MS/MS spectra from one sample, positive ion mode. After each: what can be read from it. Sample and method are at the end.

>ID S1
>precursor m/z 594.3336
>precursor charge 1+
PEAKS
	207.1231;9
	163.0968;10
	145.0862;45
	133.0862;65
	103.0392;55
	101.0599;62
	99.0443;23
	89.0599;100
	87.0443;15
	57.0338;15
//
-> Ion formula probably C24H52NO15+. This spectrum alone may not be enough to confirm it. Observed at 12.0 min.
Structure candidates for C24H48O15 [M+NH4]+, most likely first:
OCCOCCOCCOCCOCCOCCOCCOCCOCCOC1OC(CO)C(O)C(O)C1O (in silico): 0.13
none of these: 0.87
Peak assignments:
57.0338 C3H5O+
87.0443 C4H7O2+
89.0599 C4H9O2+
99.0443 C5H7O2+
101.0599 C5H9O2+
103.0392 C4H7O3+
133.0862 C6H13O3+
145.0862 C7H13O3+
163.0968 C7H15O4+
207.1231 C9H19O5+

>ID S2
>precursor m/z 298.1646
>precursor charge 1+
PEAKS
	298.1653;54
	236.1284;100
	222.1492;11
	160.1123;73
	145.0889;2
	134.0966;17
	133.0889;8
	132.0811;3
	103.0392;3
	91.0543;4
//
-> Ion formula probably C15H24NO5+. Observed at 12.1 min.
Peak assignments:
134.0966 C9H12N+ (C6H12O5 lost)
160.1123 C11H14N+ (C4H10O5 lost)
222.1492 C13H20NO2+ (C2H4O3 lost)
236.1284 C13H18NO3+ (C2H6O2 lost)
298.1653 C15H24NO5+ (precursor)

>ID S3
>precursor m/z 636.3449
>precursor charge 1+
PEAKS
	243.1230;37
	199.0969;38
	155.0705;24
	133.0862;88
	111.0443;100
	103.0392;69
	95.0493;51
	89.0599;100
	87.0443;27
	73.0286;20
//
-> Likely formula C26H50O16 ([M+NH4]+, ion C26H54NO16+). Observed at 12.1 min.
Peak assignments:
73.0286 C3H5O2+
87.0443 C4H7O2+
89.0599 C4H9O2+
95.0493 C6H7O+
103.0392 C4H7O3+
111.0443 C6H7O2+
133.0862 C6H13O3+
155.0705 C8H11O3+
199.0969 C10H15O4+
243.1230 C12H19O5+

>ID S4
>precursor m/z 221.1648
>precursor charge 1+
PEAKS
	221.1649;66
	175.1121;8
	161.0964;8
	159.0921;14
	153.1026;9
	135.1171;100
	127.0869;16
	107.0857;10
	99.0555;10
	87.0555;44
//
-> Likely formula C13H20N2O ([M+H]+, ion C13H21N2O+). Observed at 12.2 min.
Peak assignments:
87.0555 C3H7N2O+ (C10H14 lost)
99.0555 C4H7N2O+ (C9H14 lost)
107.0857 C8H11+ (C5H10N2O lost)
127.0869 C6H11N2O+ (C7H10 lost)
135.1171 C10H15+ (C3H6N2O lost)
153.1026 C8H13N2O+ (C5H8 lost)
159.0921 C10H11N2+ (C3H10O lost)
161.0964 C11H13O+ (C2H8N2 lost)
175.1121 C12H15O+ (CH6N2 lost)
221.1649 C13H21N2O+ (precursor)

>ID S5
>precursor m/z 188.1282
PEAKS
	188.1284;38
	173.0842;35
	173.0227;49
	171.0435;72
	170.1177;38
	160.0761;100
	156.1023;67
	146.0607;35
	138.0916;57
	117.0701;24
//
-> Likely formula C9H17NO3 ([M+H]+, ion C9H18NO3+). Observed at 12.2 min.

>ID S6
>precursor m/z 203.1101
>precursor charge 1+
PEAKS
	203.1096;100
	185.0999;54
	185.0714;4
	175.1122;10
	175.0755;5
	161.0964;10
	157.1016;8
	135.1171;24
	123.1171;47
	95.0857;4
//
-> Ion formula probably C10H19O2S+. This spectrum alone may not be enough to confirm it. Observed at 12.3 min.
Peak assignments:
95.0857 C7H11+ (C3H8O2S lost)
123.1171 C9H15+ (CH4O2S lost)
135.1171 C10H15+ (H4O2S lost)
185.0999 C10H17OS+ (H2O lost)
203.1096 C10H19O2S+ (precursor)

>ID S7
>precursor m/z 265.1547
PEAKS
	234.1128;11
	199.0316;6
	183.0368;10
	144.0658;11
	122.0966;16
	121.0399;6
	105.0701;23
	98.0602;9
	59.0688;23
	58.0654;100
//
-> Tentatively 2-(methylamino)-5-oxo-5-(2-phenylethylamino)pentanoic acid, CNC(CCC(=O)NCCc1ccccc1)C(=O)O (C14H20N2O3, [M+H]+). Likely class: Carboxylic acids and derivatives. Observed at 12.4 min.
Structure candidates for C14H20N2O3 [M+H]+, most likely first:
2-(methylamino)-5-oxo-5-(2-phenylethylamino)pentanoic acid, CNC(CCC(=O)NCCc1ccccc1)C(=O)O: 0.67
none of these: 0.33
Peak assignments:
58.0654 C3H8N+
98.0602 C5H8NO+ (C9H13NO2 lost)
105.0701 C8H9+ (C6H12N2O3 lost)
121.0399 C6H5N2O+ (C8H16O2 lost)
122.0966 C8H12N+ (C6H9NO3 lost)
144.0658 C6H10NO3+ (C8H11N lost)
234.1128 C13H16NO3+ (CH5N lost)

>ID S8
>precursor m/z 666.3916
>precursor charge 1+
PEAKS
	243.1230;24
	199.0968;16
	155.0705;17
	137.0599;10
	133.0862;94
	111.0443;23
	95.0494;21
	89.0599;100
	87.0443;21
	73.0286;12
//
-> Fragments with one fitting formula: 155.0705 C8H11O3+, 133.0862 C6H13O3+, 111.0443 C6H7O2+, 95.0494 C6H7O+, 89.0599 C4H9O2+, 87.0443 C4H7O2+, 73.0286 C3H5O2+. Often a marker: 133.0862 (polyethylene glycol unit), 89.0599 (polyethylene glycol unit); isomers are possible. Ranked ion formulas (unconfirmed): C28H60NO16+, score 0.15. Observed at 12.5 min.

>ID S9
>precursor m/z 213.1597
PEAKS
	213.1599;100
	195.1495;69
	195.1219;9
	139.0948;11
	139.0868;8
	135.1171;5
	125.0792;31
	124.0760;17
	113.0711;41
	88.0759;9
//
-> Ion formula probably C11H21N2O2+. This spectrum alone may not be enough to confirm it. Observed at 12.5 min.
Structure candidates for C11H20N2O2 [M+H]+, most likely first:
4-methyl-5-(6-oxoheptyl)imidazolidin-2-one, CC(=O)CCCCCC1NC(=O)NC1C: 0.24
none of these: 0.76
Peak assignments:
88.0759 C4H10NO+ (C7H11NO lost)
113.0711 C5H9N2O+ (C6H12O lost)
124.0760 C7H10NO+ (C4H11NO lost)
135.1171 C10H15+ (CH6N2O2 lost)
139.0868 C7H11N2O+ (C4H10O lost)
195.1495 C11H19N2O+ (H2O lost)
213.1599 C11H21N2O2+ (precursor)

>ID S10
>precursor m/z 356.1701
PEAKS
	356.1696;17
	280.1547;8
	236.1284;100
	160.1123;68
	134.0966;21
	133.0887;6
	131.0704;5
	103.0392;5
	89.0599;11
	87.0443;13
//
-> Likely formula C17H25NO7 ([M+H]+, ion C17H26NO7+). Likely class: Benzene and substituted derivatives. Observed at 12.7 min.
Peak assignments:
87.0443 C4H7O2+
89.0599 C4H9O2+
103.0392 C4H7O3+
131.0704 C6H11O3+
134.0966 C9H12N+
160.1123 C11H14N+ (C6H12O7 lost)
236.1284 C13H18NO3+ (C4H8O4 lost)
280.1547 C15H22NO4+ (C2H4O3 lost)
356.1696 C17H26NO7+ (precursor)

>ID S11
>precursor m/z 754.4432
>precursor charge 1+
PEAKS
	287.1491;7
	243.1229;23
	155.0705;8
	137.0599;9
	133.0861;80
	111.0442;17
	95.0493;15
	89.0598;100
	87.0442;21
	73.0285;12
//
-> Fragments with one fitting formula: 155.0705 C8H11O3+, 133.0861 C6H13O3+, 111.0442 C6H7O2+, 95.0493 C6H7O+, 89.0598 C4H9O2+, 87.0442 C4H7O2+, 73.0285 C3H5O2+. Often a marker: 133.0861 (polyethylene glycol unit), 89.0598 (polyethylene glycol unit); isomers are possible. Ranked ion formulas (unconfirmed): C32H68NO18+, score 0.23. Observed at 12.8 min.

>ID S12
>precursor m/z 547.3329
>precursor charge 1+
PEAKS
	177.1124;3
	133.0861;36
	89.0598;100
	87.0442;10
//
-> Likely dodecaethylene glycol, OCCOCCOCCOCCOCCOCCOCCOCCOCCOCCOCCOCCO (C24H50O13, [M+H]+). Likely class: Organooxygen compounds. Observed at 12.8 min.
Structure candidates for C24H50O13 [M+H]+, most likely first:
dodecaethylene glycol, OCCOCCOCCOCCOCCOCCOCCOCCOCCOCCOCCOCCO: 0.84
none of these: 0.16
Peak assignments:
87.0442 C4H7O2+
89.0598 C4H9O2+ (*CCOCCO)
133.0861 C6H13O3+ (*CCOCCOCCO)

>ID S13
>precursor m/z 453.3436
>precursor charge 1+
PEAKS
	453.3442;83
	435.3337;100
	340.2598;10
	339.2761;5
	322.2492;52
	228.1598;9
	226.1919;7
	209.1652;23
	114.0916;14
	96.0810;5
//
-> Tentatively O=C1CCCCCNC(=O)CCCCCNC(=O)CCCCCNC(=O)CCCCCN1 (C24H44N4O4, [M+H]+). Observed at 13.0 min.
Structure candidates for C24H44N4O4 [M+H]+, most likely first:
O=C1CCCCCNC(=O)CCCCCNC(=O)CCCCCNC(=O)CCCCCN1: 0.63
none of these: 0.37
Peak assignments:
96.0810 C6H10N+
114.0916 C6H12NO+
209.1652 C12H21N2O+
226.1919 C12H24N3O+
228.1598 C12H22NO3+
322.2492 C18H32N3O2+ (C6H13NO2 lost)
339.2761 C18H35N4O2+ (C6H10O2 lost)
340.2598 C18H34N3O3+ (C6H11NO lost)
435.3337 C24H43N4O3+ (H2O lost)
453.3442 C24H45N4O4+ (precursor)

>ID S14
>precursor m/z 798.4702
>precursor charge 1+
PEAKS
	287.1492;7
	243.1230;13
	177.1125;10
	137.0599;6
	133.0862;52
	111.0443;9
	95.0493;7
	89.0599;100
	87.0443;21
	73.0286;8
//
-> Fragments with one fitting formula: 133.0862 C6H13O3+, 111.0443 C6H7O2+, 95.0493 C6H7O+, 89.0599 C4H9O2+, 87.0443 C4H7O2+, 73.0286 C3H5O2+. Often a marker: 133.0862 (polyethylene glycol unit), 89.0599 (polyethylene glycol unit); isomers are possible. Observed at 13.0 min.

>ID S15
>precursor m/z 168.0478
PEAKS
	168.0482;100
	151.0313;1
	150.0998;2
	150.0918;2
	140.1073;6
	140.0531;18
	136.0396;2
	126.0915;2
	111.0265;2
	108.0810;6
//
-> Precursor loses CO to 140.0531. Fragments with one fitting formula: 108.0810 C7H10N+. Observed at 13.1 min.

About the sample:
Instrument: Q Exactive HF
Sample: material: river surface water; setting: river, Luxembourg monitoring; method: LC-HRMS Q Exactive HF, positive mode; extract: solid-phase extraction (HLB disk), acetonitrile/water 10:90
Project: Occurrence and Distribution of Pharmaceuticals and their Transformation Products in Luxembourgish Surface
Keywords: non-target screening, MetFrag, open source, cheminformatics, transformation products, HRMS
